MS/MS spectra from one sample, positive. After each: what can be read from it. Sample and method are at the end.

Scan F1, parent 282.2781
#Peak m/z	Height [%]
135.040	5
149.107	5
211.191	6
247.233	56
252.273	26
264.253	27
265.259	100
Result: Ion formula probably C18H36NO+. Much of the strong signal is not assigned to this ion. Retention time: 1144 s.

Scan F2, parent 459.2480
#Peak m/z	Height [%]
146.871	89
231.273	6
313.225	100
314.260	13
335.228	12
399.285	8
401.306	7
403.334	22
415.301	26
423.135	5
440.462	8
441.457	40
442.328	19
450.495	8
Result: Ion formula probably C21H41NaO7P+. A better scan would help confirm this. Retention time: 1139 s.

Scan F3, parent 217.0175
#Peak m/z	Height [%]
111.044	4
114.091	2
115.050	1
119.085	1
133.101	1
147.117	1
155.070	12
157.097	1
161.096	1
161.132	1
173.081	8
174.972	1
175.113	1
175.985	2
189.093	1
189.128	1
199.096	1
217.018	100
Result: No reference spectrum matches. No formula scored well. By mass alone: 111.044 C6H7O2+. Retention time: 1179 s.

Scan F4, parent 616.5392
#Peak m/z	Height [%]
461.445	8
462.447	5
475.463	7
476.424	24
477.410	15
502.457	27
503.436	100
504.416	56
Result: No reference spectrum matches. Tentative formulas, best first: C38H70N3O3+ (score 0.08, explains 55%). Retention time: 1145 s.

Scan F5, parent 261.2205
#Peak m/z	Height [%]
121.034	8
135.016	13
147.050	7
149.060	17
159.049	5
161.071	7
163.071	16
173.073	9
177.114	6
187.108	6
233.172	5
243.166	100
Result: The ion is C18H29O+. A better scan would help confirm this. Much of the strong signal is not assigned to this ion. Retention time: 1104 s.

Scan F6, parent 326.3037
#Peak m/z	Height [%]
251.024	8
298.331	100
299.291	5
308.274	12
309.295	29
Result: The ion is C20H40NO2+. A better scan would help confirm this. Much of the strong signal is not assigned to this ion. Retention time: 1158 s.

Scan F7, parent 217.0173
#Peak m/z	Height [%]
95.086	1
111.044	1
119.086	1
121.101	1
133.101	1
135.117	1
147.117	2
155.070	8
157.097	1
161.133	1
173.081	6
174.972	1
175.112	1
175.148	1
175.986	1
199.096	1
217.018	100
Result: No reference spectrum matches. No formula scored well. By mass alone: 111.044 C6H7O2+. Retention time: 1112 s.

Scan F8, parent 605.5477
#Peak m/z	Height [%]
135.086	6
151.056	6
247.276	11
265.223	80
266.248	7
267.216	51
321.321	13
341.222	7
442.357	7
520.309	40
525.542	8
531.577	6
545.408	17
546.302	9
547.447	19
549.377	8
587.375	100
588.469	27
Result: The ion is C39H73O4+. A better scan would help confirm this. Retention time: 1149 s.

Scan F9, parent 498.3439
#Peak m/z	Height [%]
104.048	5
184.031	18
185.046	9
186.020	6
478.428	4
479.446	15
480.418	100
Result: Ion formula probably C24H51NO7P+. The selected precursor is its M+2 isotope peak. Retention time: 1128 s.

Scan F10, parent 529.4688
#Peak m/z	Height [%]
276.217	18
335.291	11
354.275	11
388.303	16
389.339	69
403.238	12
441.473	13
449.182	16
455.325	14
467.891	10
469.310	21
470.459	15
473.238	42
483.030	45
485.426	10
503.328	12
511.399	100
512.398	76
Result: Ion formula probably C32H62N2NaO2+. Another ion of the same compound would help confirm this. Much of the strong signal is not assigned to this ion. Retention time: 1188 s.

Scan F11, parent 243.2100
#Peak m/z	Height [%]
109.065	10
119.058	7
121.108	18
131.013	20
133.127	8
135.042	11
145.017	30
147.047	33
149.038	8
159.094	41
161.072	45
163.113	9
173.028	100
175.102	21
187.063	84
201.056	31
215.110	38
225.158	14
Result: The ion is C18H27+. A better scan would help confirm this. Much of the strong signal is not assigned to this ion. Retention time: 1173 s.

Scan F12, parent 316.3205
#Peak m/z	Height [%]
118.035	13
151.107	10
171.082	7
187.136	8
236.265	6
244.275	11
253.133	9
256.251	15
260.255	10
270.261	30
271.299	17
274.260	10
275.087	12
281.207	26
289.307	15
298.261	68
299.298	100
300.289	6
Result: Ion formula probably C19H42NO2+. Much of the strong signal is not assigned to this ion. Retention time: 1155 s.

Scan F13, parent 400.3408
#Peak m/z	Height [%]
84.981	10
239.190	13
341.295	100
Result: The ion is C23H46NO4+. A better scan would help confirm this. Retention time: 1106 s.

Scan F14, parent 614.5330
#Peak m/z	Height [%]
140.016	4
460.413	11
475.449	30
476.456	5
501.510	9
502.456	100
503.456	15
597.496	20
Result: Reads as inorganic or metal-containing ion. A better scan would help confirm this. Confidence 0.78. Retention time: 1192 s.

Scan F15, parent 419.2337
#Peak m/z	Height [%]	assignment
109.065	6	C7H9O+
123.081	8	C8H11O+
128.953	13
141.091	7
157.133	5
163.015	4	C5H8O4P+
187.042	5
251.047	30	C12H12O4P+
307.109	100	C16H20O4P+
360.839	26
363.172	85	C20H28O4P+
387.256	23
Result: Ion C24H36O4P+, likely [M+H]+ of C24H35O4P; structure open. Class: Organic phosphoric acids and derivatives. Confidence 0.85. Retention time: 1180 s.
Ranked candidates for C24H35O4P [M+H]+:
  CC(C)(C)c1ccc(OP(=O)(O)Oc2ccccc2C(C)(C)C)c(C(C)(C)C)c1, p=0.08
  CCCCOP(=O)(Oc1ccc(C(C)(C)C)cc1)Oc1ccc(C(C)(C)C)cc1 (in silico), p=0.03
  CC(C)(C)c1cc(C(C)(C)C)c(OP(=O)(O)Oc2ccccc2)c(C(C)(C)C)c1 (in silico), p=0.03
  none of these, p=0.86

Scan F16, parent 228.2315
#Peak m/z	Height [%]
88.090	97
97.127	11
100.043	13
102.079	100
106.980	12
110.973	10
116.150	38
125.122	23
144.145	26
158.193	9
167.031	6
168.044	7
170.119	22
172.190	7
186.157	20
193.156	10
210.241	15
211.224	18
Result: Ion formula probably C14H30NO+. Much of the strong signal is not assigned to this ion. Retention time: 1102 s.

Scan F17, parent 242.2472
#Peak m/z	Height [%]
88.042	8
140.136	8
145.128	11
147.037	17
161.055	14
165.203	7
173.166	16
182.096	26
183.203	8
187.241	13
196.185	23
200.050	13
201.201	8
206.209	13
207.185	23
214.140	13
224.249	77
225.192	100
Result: Ion formula probably C15H32NO+. A better scan would help confirm this. Much of the strong signal is not assigned to this ion. Retention time: 1195 s.

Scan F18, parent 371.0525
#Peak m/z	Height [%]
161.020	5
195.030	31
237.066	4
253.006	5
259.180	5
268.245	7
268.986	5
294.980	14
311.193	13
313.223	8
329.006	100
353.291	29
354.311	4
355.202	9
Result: Reads as metal adduct ion. A better scan would help confirm this. Confidence 0.76. Retention time: 1148 s.

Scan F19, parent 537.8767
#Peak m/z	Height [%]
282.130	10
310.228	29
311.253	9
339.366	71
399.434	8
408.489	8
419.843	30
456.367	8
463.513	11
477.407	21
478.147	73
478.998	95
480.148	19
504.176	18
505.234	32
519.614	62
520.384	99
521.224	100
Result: Reads as inorganic or metal-containing ion. A better scan would help confirm this. Confidence 0.78. Retention time: 1123 s.

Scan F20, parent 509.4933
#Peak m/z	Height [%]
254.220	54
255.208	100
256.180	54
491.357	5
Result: Ion formula probably C32H63N2O2+. The selected precursor is its M+2 isotope peak. Retention time: 1191 s.

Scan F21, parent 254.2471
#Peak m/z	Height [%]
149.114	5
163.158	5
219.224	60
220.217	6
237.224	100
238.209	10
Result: Ion formula probably C16H32NO+. Retention time: 1184 s.

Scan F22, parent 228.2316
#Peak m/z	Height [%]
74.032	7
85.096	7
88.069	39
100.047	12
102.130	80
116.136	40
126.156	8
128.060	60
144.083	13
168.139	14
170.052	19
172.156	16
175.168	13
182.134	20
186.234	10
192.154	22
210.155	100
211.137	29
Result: Ion formula probably C14H30NO+. Much of the strong signal is not assigned to this ion. Retention time: 1168 s.

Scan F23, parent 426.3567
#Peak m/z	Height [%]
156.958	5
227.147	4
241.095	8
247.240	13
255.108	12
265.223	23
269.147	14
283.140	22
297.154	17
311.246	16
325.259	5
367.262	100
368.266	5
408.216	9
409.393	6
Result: The ion is C25H48NO4+. A better scan would help confirm this. Retention time: 1179 s.

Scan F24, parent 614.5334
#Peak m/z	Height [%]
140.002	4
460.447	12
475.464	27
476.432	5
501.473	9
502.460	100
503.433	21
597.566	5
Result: Reads as inorganic or metal-containing ion. A better scan would help confirm this. Confidence 0.78. Retention time: 1130 s.

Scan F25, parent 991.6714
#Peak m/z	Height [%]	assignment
478.416	15
496.374	100	C25H55NO6P+
510.403	6
599.514	32
Result: Ion formula probably C48H101N2O14P2+. A better scan would help confirm this. Confidence 0.81. Retention time: 1138 s.

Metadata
Organism or sample type: Homo sapiens
Acquired on: LTQ Orbitrap Velos
Run details: method: lipidomics, positive mode; time: 3 hours; material: Calu-3 2B4 cells; treatment: icMERS-CoV infection
Dataset: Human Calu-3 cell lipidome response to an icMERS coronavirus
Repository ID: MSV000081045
